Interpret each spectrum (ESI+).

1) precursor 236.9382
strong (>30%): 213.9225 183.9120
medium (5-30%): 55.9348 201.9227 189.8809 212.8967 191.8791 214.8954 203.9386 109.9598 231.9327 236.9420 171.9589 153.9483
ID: Reads as inorganic or metal-containing ion. Confidence 0.80. Retention 3.8 min.

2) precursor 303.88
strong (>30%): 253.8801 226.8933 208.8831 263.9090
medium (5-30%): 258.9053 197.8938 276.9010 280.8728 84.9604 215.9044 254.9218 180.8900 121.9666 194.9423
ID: Reads as inorganic or metal-containing ion. Confidence 0.80. Retention 3.5 min.

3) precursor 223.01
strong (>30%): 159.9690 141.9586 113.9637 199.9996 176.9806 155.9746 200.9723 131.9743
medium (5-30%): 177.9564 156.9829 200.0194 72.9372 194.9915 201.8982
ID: Reads as inorganic or metal-containing ion. Confidence 0.80. Retention 3.7 min.

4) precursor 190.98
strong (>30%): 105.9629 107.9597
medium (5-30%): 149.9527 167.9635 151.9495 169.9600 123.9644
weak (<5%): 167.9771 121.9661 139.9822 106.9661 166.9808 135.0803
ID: Reads as inorganic or metal-containing ion. Confidence 0.80. Retention 3.8 min.

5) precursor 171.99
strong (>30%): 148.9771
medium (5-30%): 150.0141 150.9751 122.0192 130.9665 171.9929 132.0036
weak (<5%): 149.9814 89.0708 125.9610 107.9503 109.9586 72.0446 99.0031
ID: Probably not a sample metabolite as such: iron adduct ion, FeC2H9N2O2Na+. Confidence 0.91. Retention 3.5 min.

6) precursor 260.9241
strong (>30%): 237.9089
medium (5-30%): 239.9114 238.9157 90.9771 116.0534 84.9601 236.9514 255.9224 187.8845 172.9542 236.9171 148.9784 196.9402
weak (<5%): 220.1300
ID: Reads as inorganic or metal-containing ion. Confidence 0.80. Retention 3.5 min.

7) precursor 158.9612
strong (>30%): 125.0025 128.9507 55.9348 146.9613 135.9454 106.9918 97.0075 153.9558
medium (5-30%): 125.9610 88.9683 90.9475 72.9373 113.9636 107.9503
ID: Reads as inorganic or metal-containing ion. Confidence 0.80. Retention 3.8 min.

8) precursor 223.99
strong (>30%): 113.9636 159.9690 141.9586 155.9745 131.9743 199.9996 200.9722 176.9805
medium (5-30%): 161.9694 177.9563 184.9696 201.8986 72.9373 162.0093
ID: Reads as inorganic or metal-containing ion. Confidence 0.80. Retention 3.5 min.

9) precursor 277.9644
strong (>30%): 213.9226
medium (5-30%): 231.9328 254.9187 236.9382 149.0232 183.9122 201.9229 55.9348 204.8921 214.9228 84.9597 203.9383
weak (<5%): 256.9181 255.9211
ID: Reads as inorganic or metal-containing ion. Confidence 0.80. Retention 3.6 min.

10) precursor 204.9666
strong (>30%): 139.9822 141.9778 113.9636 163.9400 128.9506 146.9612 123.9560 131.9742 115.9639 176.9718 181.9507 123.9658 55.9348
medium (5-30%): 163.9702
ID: Reads as inorganic or metal-containing ion. Confidence 0.80. Retention 3.5 min.

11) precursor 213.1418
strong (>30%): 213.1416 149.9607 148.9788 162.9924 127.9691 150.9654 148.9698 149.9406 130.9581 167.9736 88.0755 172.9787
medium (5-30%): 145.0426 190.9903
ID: Unknown. Retention 3.6 min.

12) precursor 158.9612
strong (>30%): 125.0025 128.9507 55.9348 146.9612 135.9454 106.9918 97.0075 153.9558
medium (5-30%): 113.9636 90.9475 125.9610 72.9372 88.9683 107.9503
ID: Reads as inorganic or metal-containing ion. Confidence 0.80. Retention 3.4 min.

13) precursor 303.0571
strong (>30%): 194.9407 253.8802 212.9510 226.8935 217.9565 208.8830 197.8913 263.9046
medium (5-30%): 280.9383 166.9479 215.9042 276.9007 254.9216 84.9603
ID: Reads as inorganic or metal-containing ion. Confidence 0.80. Retention 3.5 min.

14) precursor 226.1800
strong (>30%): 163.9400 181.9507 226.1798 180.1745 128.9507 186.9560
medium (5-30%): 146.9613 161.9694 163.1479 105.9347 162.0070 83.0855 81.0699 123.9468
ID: No confident match or formula. Retention 3.6 min.

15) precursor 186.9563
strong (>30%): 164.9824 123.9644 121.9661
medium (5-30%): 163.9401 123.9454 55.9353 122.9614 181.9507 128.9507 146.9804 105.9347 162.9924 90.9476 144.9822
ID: Reads as inorganic or metal-containing ion. Confidence 0.80. Retention 3.6 min.

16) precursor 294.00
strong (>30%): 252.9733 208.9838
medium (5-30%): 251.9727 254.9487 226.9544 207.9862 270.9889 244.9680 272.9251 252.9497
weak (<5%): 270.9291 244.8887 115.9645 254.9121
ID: Reads as inorganic or metal-containing ion. Confidence 0.80. Retention 3.7 min.

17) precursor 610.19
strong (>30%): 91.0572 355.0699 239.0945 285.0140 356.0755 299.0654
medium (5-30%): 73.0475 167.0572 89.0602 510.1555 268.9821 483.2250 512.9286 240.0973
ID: Reads as siloxane background ion. Confidence 0.95. Retention 3.8 min.

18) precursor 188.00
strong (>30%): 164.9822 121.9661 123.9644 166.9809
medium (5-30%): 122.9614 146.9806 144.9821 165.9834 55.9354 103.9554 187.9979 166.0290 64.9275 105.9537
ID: Reads as inorganic or metal-containing ion. Confidence 0.80. Retention 3.5 min.

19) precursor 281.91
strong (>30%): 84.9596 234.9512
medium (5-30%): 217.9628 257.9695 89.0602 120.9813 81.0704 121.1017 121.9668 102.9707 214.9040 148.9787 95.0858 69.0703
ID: Reads as inorganic or metal-containing ion. Confidence 0.80. Retention 3.7 min.

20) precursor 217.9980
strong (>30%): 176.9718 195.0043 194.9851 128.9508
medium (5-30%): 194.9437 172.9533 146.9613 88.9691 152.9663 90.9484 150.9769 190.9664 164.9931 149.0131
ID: Reads as inorganic or metal-containing ion. Confidence 0.80. Retention 3.6 min.

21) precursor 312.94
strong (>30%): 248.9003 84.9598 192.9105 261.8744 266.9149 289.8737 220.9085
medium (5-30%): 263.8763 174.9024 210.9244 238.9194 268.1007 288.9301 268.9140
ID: Reads as inorganic or metal-containing ion. Confidence 0.80. Retention 3.7 min.

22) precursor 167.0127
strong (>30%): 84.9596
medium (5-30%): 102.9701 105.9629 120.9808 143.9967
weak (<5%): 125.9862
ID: Reads as inorganic or metal-containing ion. Confidence 0.80. Retention 3.6 min.

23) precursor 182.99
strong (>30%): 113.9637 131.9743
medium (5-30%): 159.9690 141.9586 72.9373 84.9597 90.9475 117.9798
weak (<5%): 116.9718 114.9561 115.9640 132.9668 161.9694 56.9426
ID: Reads as inorganic or metal-containing ion. Confidence 0.80. Retention 3.8 min.

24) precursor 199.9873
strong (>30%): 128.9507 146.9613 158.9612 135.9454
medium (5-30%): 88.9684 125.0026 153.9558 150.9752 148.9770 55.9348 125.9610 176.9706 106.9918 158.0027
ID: Reads as inorganic or metal-containing ion. Confidence 0.80. Retention 3.6 min.

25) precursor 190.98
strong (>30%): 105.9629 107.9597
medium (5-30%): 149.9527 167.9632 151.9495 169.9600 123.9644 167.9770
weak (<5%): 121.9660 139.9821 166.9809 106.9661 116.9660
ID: Reads as inorganic or metal-containing ion. Confidence 0.80. Retention 3.5 min.

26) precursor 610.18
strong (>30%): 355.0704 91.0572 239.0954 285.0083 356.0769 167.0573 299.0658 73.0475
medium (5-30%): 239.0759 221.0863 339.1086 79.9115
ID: Reads as siloxane background ion. Confidence 0.95. Retention 3.6 min.

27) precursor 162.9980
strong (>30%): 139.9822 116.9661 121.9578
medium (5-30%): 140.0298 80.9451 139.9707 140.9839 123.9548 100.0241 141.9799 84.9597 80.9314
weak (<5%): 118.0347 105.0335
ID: Reads as inorganic or metal-containing ion. Confidence 0.80. Retention 3.6 min.

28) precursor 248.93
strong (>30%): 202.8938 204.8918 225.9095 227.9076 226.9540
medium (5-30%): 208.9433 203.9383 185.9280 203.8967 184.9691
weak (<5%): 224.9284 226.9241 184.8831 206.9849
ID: Reads as inorganic or metal-containing ion. Confidence 0.80. Retention 3.6 min.

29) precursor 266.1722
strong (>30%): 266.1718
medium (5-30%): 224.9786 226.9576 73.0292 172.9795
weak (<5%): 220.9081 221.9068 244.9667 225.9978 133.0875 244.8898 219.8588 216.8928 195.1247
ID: Not annotated. Retention 3.6 min.

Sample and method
MS platform: Q Exactive
Preparation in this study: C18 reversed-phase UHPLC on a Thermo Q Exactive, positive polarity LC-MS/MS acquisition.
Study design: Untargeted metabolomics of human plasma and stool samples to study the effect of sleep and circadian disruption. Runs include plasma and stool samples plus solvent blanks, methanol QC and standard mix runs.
Sample: method: C18 RP-UHPLC, positive mode, Q Exactive; run type: pooled QC
Data set: ONR HumanStudy
